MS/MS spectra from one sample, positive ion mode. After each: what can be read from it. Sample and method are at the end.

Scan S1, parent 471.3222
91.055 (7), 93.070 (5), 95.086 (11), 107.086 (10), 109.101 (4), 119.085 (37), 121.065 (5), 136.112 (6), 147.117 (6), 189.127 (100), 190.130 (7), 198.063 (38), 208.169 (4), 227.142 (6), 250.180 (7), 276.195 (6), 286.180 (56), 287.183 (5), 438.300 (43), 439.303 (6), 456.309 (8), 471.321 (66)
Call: Ion formula probably C24H49NaO5P+. Another ion of the same compound would help confirm this. RT = 10.3 min.
Annotated peaks: 91.055 = C7H7+ | 93.070 = C7H9+ | 95.086 = C7H11+ | 107.086 = C8H11+ | 109.101 = C8H13+ | 119.085 = C9H11+ | 121.065 = C8H9O+ | 147.117 = C11H15+ | 189.127 = C13H17O+ | 471.321 = C24H49NaO5P+ precursor

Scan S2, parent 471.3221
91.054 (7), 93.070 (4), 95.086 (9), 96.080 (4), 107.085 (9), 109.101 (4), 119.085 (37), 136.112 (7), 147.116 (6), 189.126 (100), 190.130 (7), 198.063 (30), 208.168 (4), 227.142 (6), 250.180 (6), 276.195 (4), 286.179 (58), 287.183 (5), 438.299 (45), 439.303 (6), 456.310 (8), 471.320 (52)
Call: Ranked ion formulas (unconfirmed): C28H43N2O4+ 0.32. Fragments with one fitting formula: 136.112 C9H14N+, 119.085 C9H11+, 107.085 C8H11+, 95.086 C7H11+, 91.054 C7H7+. RT = 10.3 min

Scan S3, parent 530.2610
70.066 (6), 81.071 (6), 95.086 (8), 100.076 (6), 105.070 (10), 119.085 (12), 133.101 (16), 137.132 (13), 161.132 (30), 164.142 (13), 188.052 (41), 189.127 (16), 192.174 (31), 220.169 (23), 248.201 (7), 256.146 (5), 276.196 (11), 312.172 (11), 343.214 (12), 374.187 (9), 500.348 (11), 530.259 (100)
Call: Fragments with one fitting formula: 161.132 C12H17+, 119.085 C9H11+, 105.070 C8H9+, 95.086 C7H11+, 81.071 C6H9+, 70.066 C4H8N+. RT = 10.3 min

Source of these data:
Source: Tethya (sponge)
Preparation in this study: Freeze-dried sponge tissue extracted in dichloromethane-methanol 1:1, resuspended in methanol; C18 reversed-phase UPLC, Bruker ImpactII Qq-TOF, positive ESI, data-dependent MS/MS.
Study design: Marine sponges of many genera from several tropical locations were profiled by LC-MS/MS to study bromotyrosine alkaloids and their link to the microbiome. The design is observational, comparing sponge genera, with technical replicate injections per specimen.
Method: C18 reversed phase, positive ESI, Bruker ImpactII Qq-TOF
Extract: dichloromethane-methanol (1:1)
Setting: Solomon Islands
Material: frozen sponge tissue
Data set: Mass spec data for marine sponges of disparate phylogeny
